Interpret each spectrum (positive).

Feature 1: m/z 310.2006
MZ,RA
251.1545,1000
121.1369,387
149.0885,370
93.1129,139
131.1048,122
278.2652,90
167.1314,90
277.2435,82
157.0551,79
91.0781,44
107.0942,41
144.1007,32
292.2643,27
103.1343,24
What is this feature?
Best ion formula, uncertain: C15H29NNaO4+. This ion alone may not settle the call. Much of the strong signal is not assigned to this ion. RT = 10.4 min

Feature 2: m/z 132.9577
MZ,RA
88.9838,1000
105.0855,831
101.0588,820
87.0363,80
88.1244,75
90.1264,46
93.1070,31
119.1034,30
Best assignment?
Likely inorganic or metal-containing ion. This scan alone may not settle the call. Confidence 0.68. RT = 10.4 min

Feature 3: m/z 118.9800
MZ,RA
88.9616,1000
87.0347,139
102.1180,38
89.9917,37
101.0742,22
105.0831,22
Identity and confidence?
Likely inorganic or metal-containing ion. This scan alone may not settle the call. Confidence 0.78. RT = 10.4 min

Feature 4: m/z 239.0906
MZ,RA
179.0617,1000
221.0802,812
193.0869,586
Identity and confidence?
Best ion formula, uncertain: C12H15O5+. Confidence 0.85. RT = 10.4 min.
Fragment ions: 221.0802 = C12H13O4+ (loss of H2O); 193.0869 = C11H13O3+ (loss of CH2O2)

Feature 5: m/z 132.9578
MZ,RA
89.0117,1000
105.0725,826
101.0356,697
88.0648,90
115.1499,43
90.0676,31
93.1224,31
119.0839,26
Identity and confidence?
Likely inorganic or metal-containing ion. This scan alone may not settle the call. Confidence 0.69. RT = 10.4 min

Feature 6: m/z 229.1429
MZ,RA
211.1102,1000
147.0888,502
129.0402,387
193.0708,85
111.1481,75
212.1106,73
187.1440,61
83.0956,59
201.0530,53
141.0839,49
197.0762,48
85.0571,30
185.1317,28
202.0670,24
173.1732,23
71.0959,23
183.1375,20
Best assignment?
Best ion formula, uncertain: C12H21O4+. This scan alone may not settle the call. Much of the strong signal is not assigned to this ion. RT = 10.4 min

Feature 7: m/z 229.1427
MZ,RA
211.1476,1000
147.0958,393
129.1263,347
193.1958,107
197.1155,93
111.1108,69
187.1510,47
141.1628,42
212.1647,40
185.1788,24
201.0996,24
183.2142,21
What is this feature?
Best ion formula, uncertain: C12H21O4+. This scan alone may not settle the call. Much of the strong signal is not assigned to this ion. RT = 10.4 min

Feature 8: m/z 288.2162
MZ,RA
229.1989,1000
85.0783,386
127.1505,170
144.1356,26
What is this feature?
Best ion formula, uncertain: C15H30NO4+. This scan alone may not settle the call. Much of the strong signal is not assigned to this ion. RT = 10.4 min

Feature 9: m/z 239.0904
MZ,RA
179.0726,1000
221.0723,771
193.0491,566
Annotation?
Best ion formula, uncertain: C12H15O5+. This scan alone may not settle the call. Much of the strong signal is not assigned to this ion. RT = 10.4 min

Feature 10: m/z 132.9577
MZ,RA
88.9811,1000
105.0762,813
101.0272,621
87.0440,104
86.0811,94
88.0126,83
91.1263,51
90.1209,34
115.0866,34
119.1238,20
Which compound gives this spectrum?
Likely inorganic or metal-containing ion. This scan alone may not settle the call. Confidence 0.72. RT = 10.4 min

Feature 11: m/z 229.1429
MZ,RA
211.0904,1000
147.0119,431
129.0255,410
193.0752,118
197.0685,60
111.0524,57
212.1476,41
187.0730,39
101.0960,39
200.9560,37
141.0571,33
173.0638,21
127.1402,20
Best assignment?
Best ion formula, uncertain: C12H21O4+. This scan alone may not settle the call. Much of the strong signal is not assigned to this ion. RT = 10.4 min

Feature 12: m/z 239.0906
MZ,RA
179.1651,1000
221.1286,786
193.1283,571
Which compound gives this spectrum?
Best ion formula, uncertain: C12H15O5+. This scan alone may not settle the call. Much of the strong signal is not assigned to this ion. RT = 10.4 min

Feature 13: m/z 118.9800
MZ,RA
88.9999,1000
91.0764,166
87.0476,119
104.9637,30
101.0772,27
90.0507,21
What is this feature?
Likely inorganic or metal-containing ion. This scan alone may not settle the call. Confidence 0.78. RT = 10.4 min

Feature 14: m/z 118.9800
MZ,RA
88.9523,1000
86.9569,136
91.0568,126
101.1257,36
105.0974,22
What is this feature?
Likely inorganic or metal-containing ion. This scan alone may not settle the call. Confidence 0.78. RT = 10.4 min

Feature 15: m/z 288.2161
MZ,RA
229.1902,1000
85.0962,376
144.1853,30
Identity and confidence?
The ion is C15H30NO4+. This scan alone may not settle the call. Much of the strong signal is not assigned to this ion. RT = 10.4 min

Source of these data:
Source: Homo sapiens
Instrument: LTQ Orbitrap Velos (Thermo Scientific)
Preparation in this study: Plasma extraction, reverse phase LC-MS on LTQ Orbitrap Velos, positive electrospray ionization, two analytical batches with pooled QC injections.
Material: maternal plasma
Study: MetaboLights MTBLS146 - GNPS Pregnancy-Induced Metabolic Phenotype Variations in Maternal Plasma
Keywords: Homo sapiens
